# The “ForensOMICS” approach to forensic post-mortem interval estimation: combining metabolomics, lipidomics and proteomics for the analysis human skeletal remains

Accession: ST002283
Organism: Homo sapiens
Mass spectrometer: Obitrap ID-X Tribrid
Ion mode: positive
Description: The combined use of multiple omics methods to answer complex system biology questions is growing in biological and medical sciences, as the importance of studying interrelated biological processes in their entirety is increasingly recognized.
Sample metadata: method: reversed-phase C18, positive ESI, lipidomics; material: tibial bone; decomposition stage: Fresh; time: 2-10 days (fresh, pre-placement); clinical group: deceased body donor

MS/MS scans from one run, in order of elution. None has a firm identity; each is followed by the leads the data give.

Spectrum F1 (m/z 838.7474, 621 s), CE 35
95.0852 24 C7H11+
109.1009 43 C8H13+
439.3418 65 C26H47O5+
465.3571 89
467.3730 81 C28H51O5+
493.3887 100
525.4789 22
548.4748 20
549.4858 100 C35H65O4+
577.5159 38 C37H69O4+
Result: Ion formula probably C51H100NO7+.

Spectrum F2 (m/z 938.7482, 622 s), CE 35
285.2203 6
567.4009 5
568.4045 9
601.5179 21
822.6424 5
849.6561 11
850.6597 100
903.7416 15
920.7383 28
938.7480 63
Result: Ion formula probably C57H102NaO8+. The selected precursor is its M+1 isotope peak.

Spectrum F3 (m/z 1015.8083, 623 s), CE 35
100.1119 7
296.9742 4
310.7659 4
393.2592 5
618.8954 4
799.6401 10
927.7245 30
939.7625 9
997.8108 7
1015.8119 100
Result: Small ions: 100.1119 C6H14N+.

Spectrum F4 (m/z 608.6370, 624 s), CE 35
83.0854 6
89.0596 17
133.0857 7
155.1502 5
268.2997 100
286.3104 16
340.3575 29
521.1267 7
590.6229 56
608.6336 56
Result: Small ions: 133.0857 C6H13O3+, 89.0596 C4H9O2+, 83.0854 C6H11+. Commonly read as 89.0596 (polyethylene glycol unit), though other structures fit.

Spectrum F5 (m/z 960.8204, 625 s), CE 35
121.1007 6 C9H13+
135.1164 6 C10H15+
259.2049 9 C18H27O+
265.2522 9 C18H33O+
277.2156 28 C18H29O2+
339.2890 10 C21H39O3+
599.5023 15 C39H67O4+
603.5339 84 C39H71O4+
615.4974 100 C39H67O5+
942.8120 8 C59H108NO7+ (H2O lost)
Result: Ion formula probably C59H110NO8+.

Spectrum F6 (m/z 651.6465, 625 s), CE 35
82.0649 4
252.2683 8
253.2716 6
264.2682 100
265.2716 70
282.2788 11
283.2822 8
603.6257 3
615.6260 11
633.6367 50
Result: The ion is C42H84NO3+. The selected precursor is its M+1 isotope peak.

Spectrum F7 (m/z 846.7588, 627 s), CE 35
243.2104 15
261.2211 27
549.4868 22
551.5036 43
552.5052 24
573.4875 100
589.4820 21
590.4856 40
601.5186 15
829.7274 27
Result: No confident match or formula.

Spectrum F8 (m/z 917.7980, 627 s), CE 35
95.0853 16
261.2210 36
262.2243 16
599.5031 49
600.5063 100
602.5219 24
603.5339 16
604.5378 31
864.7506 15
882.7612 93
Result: The ion is C57H106NO7+. The selected precursor is its M+1 isotope peak.

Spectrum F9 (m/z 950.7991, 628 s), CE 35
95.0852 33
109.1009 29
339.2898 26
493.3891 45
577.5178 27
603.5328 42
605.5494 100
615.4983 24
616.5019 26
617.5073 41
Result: Small ions: 109.1009 C8H13+, 95.0852 C7H11+.

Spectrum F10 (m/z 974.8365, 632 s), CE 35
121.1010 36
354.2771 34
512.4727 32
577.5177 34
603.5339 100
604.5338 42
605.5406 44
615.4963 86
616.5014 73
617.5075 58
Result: Ion formula probably C60H112NO8+.

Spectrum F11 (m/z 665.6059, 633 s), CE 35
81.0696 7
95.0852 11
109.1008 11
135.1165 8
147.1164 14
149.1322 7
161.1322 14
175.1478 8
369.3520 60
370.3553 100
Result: Ion formula probably C45H78NO2+. Likely class: Steroids and steroid derivatives. The selected precursor is its M+1 isotope peak. Estimated probability 0.87.

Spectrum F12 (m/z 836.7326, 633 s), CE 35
95.0853 27 C7H11+
519.4410 23 C33H59O4+
521.4561 100 C33H61O4+
523.4719 36 C33H63O4+
537.4507 30 C33H61O5+
549.4874 58 C35H65O4+
563.4663 100 C35H63O5+
565.4822 25 C35H65O5+
573.4874 24
591.4976 46 C37H67O5+
Result: Ion formula probably C51H98NO7+. The spectrum may be mixed.

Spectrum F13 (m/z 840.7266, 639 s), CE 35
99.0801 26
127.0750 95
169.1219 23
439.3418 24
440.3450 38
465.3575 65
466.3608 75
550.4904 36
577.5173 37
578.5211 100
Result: Small ions: 169.1219 C10H17O2+, 127.0750 C7H11O2+, 99.0801 C6H11O+.

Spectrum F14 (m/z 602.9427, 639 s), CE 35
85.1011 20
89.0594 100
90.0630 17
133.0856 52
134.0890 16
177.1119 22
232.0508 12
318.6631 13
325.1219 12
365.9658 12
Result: Small ions: 133.0856 C6H13O3+, 89.0594 C4H9O2+, 85.1011 C6H13+. Commonly read as 133.0856 (polyethylene glycol unit), 89.0594 (polyethylene glycol unit), though other structures fit. The spectrum may be mixed.

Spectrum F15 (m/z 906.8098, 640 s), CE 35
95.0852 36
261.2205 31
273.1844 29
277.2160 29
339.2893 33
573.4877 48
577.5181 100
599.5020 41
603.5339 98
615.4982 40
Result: Small ions: 95.0852 C7H11+. The spectrum may be mixed.

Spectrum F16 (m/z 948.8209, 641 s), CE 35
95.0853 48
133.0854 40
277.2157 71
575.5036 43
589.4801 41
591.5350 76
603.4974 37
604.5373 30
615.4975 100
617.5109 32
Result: Small ions: 133.0854 C6H13O3+, 95.0853 C7H11+. Commonly read as 133.0854 (polyethylene glycol unit), though other structures fit.

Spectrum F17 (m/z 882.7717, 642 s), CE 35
95.0852 14 C7H11+
109.1009 9 C8H13+
263.2367 11 C18H31O+
313.2734 11 C19H37O3+
493.3886 6
547.4713 6
551.5031 100 C35H67O4+
575.5029 80
591.4977 51
882.7600 24
Result: Ion formula probably C53H104NO8+.

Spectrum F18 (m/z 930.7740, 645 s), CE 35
95.0853 33 C7H11+
261.2211 32 C18H29O+
277.2159 22 C18H29O2+
577.5182 100 C37H69O4+
589.4810 17
599.5026 42
613.5192 31
615.4982 29
617.5502 27 C40H73O4+
895.7727 55
Result: Ion formula probably C55H105NNaO8+. Another ion of the same compound would help confirm this. Estimated probability 0.75. The spectrum may be mixed.

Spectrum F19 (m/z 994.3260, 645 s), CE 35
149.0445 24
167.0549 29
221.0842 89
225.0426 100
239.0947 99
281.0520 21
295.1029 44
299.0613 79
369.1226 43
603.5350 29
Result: No annotation.

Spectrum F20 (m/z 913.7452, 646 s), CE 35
527.3710 4 C31H52NaO5+
599.4999 5
658.5141 4
671.5223 6 C40H72NaO6+
727.5856 4 C44H80NaO6+
783.6102 59 C47H84NaO7+
797.6263 7 C48H86NaO7+
825.6569 17 C50H90NaO7+ (C5H12O lost)
895.7342 21 C55H100NaO7+ (H2O lost)
913.7444 100 precursor
Result: Ion formula probably C55H102NaO8+.

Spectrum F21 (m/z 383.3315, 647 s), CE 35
79.0541 4 C6H7+
81.0696 18 C6H9+
83.0854 3 C6H11+
95.0852 6 C7H11+
100.0872 3
107.0488 3 C7H7O+
134.0809 3
157.1009 3 C12H13+
187.7818 4
383.3315 100 precursor
Result: Ion C27H43O+, likely [M+H]+ of C27H42O; structure open. Likely class: Steroids and steroid derivatives. Estimated probability 0.82.
Structure candidates for C27H42O [M+H]+, most likely first: 3,5-cholestadien-7-one, CC(C)CCCC(C)C1CCC2C3C(=O)C=C4C=CCCC4(C)C3CCC12C (0.16); CC(C)CCCC(C)C1CCC2C3=CC(=O)C45CC4CCC5(C)C3CCC21C (0.08); CC(C)CCCC(C)C1CCC2C3=CC=C4CC(=O)CCC4(C)C3CCC21C (0.07); CC(C)CCCC(C)C1CCC2C3=CC(=O)C4CC=CCC4(C)C3CCC21C (0.05); CC(C)CCCC(C)C1CCC2C3C(C=O)=C4C=CCCC4(C)C3CCC12C (0.04); none of these (0.60)

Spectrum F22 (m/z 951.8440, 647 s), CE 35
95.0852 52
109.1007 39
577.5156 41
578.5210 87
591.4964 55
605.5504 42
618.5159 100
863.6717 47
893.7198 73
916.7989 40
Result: Small ions: 109.1007 C8H13+, 95.0852 C7H11+.

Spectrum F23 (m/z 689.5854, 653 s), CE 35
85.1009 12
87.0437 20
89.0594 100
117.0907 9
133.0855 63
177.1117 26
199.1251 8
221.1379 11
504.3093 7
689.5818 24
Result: Small ions: 133.0855 C6H13O3+, 117.0907 C6H13O2+, 89.0594 C4H9O2+, 87.0437 C4H7O2+, 85.1009 C6H13+. Commonly read as 133.0855 (polyethylene glycol unit), 89.0594 (polyethylene glycol unit), though other structures fit. The spectrum may be mixed.

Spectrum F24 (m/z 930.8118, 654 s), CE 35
95.0853 34 C7H11+
121.1008 27 C9H13+
261.2208 40 C18H29O+
339.2897 30 C21H39O3+
579.5339 63 C37H71O4+
591.5348 44 C38H71O4+
599.5029 44 C39H67O4+
601.5168 70 C39H69O4+
603.5344 100 C39H71O4+
615.4945 23 C39H67O5+
Result: Ion formula probably C58H108NO7+.

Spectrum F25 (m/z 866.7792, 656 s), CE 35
95.0851 8 C7H11+
109.1007 23 C8H13+
155.1062 6 C9H15O2+
467.3730 86 C28H51O5+
475.3784 8 C30H51O4+
493.3888 100
509.4199 13 C31H57O5+
535.4355 14
577.5182 60 C37H69O4+
731.6190 9
Result: Ion formula probably C53H104NO7+. Estimated probability 0.55.

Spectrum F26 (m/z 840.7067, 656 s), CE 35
95.0850 4 C7H11+
109.1006 12 C8H13+
155.1059 3
173.1166 4
239.2362 3
439.3413 3
467.3728 100 C28H51O5+
495.4044 4
509.4196 15 C31H57O5+
551.5029 34 C35H67O4+
Result: Ion formula probably C53H94NO6+.

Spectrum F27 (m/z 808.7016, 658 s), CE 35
88.0756 4
95.0853 6 C7H11+
109.1008 21 C8H13+
265.2525 5 C18H33O+
365.7136 4
467.3733 61 C28H51O5+
493.3890 94 C30H53O5+
509.4222 6
549.4888 16
577.5187 100 C37H69O4+
Result: Ion formula probably C49H94NO7+.

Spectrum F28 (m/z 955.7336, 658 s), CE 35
171.8923 30
244.9276 33
251.8009 28
266.2552 37
702.5190 87 C41H75KO6+•
786.6134 57 C47H87KO6+•
867.6456 62 C52H92KO7+ (C5H12O lost)
878.7271 53
897.7489 82 C57H101O7+ (H3KO lost)
937.7263 100 C57H102KO7+ (H2O lost)
Result: Ion formula probably C57H104KO8+.

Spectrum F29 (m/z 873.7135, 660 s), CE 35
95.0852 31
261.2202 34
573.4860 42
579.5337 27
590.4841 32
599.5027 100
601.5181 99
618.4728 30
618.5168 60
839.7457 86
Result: Small ions: 95.0852 C7H11+.

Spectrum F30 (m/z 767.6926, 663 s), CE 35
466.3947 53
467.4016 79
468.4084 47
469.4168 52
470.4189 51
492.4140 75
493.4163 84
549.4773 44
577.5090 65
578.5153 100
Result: Unknown.
